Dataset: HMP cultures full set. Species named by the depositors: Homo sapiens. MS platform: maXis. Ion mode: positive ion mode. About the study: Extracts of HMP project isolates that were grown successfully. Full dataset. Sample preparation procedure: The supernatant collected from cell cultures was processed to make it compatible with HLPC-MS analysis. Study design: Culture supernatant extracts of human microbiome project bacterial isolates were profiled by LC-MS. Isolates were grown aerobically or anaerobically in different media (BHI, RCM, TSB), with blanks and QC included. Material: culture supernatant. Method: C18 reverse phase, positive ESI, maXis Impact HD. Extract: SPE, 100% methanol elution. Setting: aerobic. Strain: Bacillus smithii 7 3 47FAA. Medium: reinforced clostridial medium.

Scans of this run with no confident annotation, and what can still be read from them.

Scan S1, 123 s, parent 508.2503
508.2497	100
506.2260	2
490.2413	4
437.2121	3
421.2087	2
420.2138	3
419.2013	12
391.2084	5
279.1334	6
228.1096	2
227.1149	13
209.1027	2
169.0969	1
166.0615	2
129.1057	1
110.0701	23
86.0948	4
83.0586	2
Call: Likely formula C22H33N7O7 ([M+H]+, ion C22H34N7O7+). Class: Polypeptides.
Structure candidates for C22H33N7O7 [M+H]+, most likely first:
  12% CC(C)CC(NC(=O)CNC(=O)C1CCC(=O)N1)C(=O)NC(Cc1cnc[nH]1)C(=O)NC(C)C(=O)O (in silico)
  7% CCC(C)C(NC(=O)CNC(=O)C1CCC(=O)N1)C(=O)NC(Cc1cnc[nH]1)C(=O)NC(C)C(=O)O (in silico)
  81% not listed
Assigned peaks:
  110.0701 = C5H8N3+
  169.0969 = C8H13N2O2+
  209.1027 = C9H13N4O2+
  391.2084 = C18H27N6O4+
  419.2013 = C19H27N6O5+ (C3H7NO2 lost)
  437.2121 = C19H29N6O6+ (C3H5NO lost)
  490.2413 = C22H32N7O6+ (H2O lost)
  508.2497 = precursor

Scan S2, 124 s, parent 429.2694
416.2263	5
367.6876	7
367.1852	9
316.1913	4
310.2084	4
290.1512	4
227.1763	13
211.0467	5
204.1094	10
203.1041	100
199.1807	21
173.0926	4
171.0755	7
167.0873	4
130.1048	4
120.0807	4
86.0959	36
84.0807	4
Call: Likely formula C20H36N4O6 ([M+H]+, ion C20H37N4O6+).
Assigned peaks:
  86.0959 = C5H12N+
  171.0755 = C7H11N2O3+
  173.0926 = C7H13N2O3+
  199.1807 = C11H23N2O+
  203.1041 = C11H13N3O+•
  316.1913 = C19H26NO3+

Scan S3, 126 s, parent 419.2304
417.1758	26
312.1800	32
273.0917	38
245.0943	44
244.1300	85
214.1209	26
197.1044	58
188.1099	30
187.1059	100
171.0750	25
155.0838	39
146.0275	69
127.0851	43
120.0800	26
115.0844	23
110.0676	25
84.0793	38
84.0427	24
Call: By mass alone: 84.0793 C5H10N+. Commonly read as 84.0793 (lysine or pipecolate immonium), though other structures fit.

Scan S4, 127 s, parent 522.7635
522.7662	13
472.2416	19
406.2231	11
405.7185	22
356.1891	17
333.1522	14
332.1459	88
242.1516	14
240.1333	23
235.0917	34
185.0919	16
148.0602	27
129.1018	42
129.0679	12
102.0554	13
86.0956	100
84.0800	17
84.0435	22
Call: By mass alone: 102.0554 C4H8NO2+, 86.0956 C5H12N+, 84.0800 C5H10N+, 84.0435 C4H6NO+. Commonly read as 86.0956 (leucine or isoleucine immonium), 84.0800 (lysine or pipecolate immonium), 84.0435 (glutamate or glutamine fragment), though other structures fit.

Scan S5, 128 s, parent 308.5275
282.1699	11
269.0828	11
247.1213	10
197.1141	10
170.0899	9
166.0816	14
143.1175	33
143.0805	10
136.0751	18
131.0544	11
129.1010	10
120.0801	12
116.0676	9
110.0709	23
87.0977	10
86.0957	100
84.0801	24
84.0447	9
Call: By mass alone: 86.0957 C5H12N+, 84.0801 C5H10N+, 84.0447 C4H6NO+. Commonly read as 86.0957 (leucine or isoleucine immonium), 84.0801 (lysine or pipecolate immonium), though other structures fit.

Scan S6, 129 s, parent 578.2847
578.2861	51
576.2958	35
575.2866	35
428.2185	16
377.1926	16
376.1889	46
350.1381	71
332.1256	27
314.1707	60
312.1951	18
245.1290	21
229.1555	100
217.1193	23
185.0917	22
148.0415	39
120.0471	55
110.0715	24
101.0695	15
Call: Likely formula C24H43N5O9S ([M+H]+, ion C24H44N5O9S+).
Structure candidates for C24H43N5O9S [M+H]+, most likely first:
  7% CC(C)CC(NC(=O)C1CCCN1C(=O)C(CCS(C)=O)NC(=O)C(NC(=O)C(N)C(C)O)C(C)O)C(=O)O (in silico)
  3% CCC(C)C(NC(=O)C1CCCN1C(=O)C(CCS(C)=O)NC(=O)C(NC(=O)C(N)C(C)O)C(C)O)C(=O)O (in silico)
  90% not listed
Assigned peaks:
  101.0695 = C4H9N2O+
  110.0715 = C5H8N3+
  120.0471 = C4H10NOS+
  148.0415 = C5H10NO2S+
  185.0917 = C8H13N2O3+
  217.1193 = C12H15N3O+•
  332.1256 = C13H22N3O5S+
  350.1381 = C13H24N3O6S+
  376.1889 = C16H30N3O5S+
  578.2861 = precursor

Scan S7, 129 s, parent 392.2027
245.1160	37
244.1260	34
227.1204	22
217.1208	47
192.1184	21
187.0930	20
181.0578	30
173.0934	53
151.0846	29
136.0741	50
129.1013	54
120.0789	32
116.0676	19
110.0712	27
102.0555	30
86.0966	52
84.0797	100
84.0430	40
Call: By mass alone: 102.0555 C4H8NO2+, 86.0966 C5H12N+, 84.0797 C5H10N+. Commonly read as 84.0797 (lysine or pipecolate immonium), though other structures fit.

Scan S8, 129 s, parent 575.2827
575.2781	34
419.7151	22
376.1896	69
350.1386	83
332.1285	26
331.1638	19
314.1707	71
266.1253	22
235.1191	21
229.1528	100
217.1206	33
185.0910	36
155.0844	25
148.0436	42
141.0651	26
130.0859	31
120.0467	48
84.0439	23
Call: Tentatively NC(=O)CCC(NC(=O)C1CCCN1C(=O)C1CCCN1C(=O)C(N)Cc1ccccc1)C(=O)NC(CO)C(=O)O or a related isomer (C27H38N6O8, [M+H]+). Class: Polypeptides. This scan alone may not settle the call.
Structure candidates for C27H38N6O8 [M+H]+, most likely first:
  69% NC(=O)CCC(NC(=O)C1CCCN1C(=O)C1CCCN1C(=O)C(N)Cc1ccccc1)C(=O)NC(CO)C(=O)O
  31% not listed
Assigned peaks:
  84.0439 = C4H6NO+
  130.0859 = C6H12NO2+
  141.0651 = C6H9N2O2+
  155.0844 = C12H11+
  185.0910 = C8H13N2O3+
  217.1206 = C14H17O2+
  229.1528 = C11H21N2O3+
  314.1707 = C14H24N3O5+
  331.1638 = C18H23N2O4+
  350.1386 = C21H20NO4+
  376.1896 = C24H26NO3+
  575.2781 = precursor
